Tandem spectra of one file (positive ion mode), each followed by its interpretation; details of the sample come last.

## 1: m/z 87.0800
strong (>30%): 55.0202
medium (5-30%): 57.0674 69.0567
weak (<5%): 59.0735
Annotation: Tentative composition C5H11O+. A better scan would help confirm this. Some main peaks are unassigned, so the spectrum may be mixed. tR 12.2 min.

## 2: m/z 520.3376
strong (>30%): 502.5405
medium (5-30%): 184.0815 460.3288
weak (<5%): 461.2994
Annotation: Tentative composition C26H51NO7P+. A better scan would help confirm this. Some main peaks are unassigned, so the spectrum may be mixed. tR 12.3 min.

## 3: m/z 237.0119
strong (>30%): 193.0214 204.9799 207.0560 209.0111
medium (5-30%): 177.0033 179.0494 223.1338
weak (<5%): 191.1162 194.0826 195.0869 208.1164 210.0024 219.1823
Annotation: Reads as inorganic or metal-containing ion. A better scan would help confirm this. Estimated probability 0.78. tR 12.7 min.

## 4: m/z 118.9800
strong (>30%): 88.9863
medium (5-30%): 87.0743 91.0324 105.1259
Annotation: Reads as inorganic or metal-containing ion. A better scan would help confirm this. Estimated probability 0.78. tR 12.7 min.

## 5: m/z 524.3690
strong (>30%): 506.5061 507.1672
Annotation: Tentative composition C26H55NO7P+. A better scan would help confirm this. Some main peaks are unassigned, so the spectrum may be mixed. tR 12.8 min.

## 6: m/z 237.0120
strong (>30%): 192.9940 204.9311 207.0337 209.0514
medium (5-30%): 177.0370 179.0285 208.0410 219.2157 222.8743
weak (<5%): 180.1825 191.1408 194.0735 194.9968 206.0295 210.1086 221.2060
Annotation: Reads as inorganic or metal-containing ion. A better scan would help confirm this. Estimated probability 0.78. tR 13.2 min.

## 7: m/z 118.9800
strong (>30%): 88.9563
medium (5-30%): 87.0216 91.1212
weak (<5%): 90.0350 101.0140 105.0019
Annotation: Reads as inorganic or metal-containing ion. A better scan would help confirm this. Estimated probability 0.78. tR 13.2 min.

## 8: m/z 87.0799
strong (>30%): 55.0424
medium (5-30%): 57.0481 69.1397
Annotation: Tentative composition C5H11O+. A better scan would help confirm this. Some main peaks are unassigned, so the spectrum may be mixed. tR 13.3 min.

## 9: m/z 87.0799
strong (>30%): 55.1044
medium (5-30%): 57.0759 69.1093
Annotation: Composition C5H11O+; not identified further. A better scan would help confirm this. Some main peaks are unassigned, so the spectrum may be mixed. tR 13.3 min.

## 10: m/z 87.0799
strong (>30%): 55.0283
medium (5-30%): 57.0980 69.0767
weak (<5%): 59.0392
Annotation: Composition C5H11O+; not identified further. A better scan would help confirm this. Some main peaks are unassigned, so the spectrum may be mixed. tR 13.3 min.

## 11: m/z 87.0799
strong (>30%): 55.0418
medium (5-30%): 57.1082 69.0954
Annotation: Tentative composition C5H11O+. A better scan would help confirm this. Some main peaks are unassigned, so the spectrum may be mixed. tR 13.3 min.

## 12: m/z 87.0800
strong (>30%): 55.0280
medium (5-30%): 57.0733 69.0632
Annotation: Composition C5H11O+; not identified further. A better scan would help confirm this. Some main peaks are unassigned, so the spectrum may be mixed. tR 13.4 min.

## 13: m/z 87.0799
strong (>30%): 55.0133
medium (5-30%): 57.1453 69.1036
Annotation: Tentative composition C5H11O+. A better scan would help confirm this. Some main peaks are unassigned, so the spectrum may be mixed. tR 13.4 min.

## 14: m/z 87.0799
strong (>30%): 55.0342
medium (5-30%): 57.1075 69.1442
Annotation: Tentative composition C5H11O+. A better scan would help confirm this. Some main peaks are unassigned, so the spectrum may be mixed. tR 13.5 min.

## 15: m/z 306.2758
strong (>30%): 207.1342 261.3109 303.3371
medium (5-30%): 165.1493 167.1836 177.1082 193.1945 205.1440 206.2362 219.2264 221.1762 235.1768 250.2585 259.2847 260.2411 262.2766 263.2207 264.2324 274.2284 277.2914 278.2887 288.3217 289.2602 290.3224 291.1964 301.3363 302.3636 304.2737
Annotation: Tentative composition C18H37NNaO+. Another ion of the same compound would help confirm this. Some main peaks are unassigned, so the spectrum may be mixed. tR 13.5 min.

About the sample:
Instrument: LTQ Orbitrap Velos (Thermo Scientific)
Run type: pooled QC
Project: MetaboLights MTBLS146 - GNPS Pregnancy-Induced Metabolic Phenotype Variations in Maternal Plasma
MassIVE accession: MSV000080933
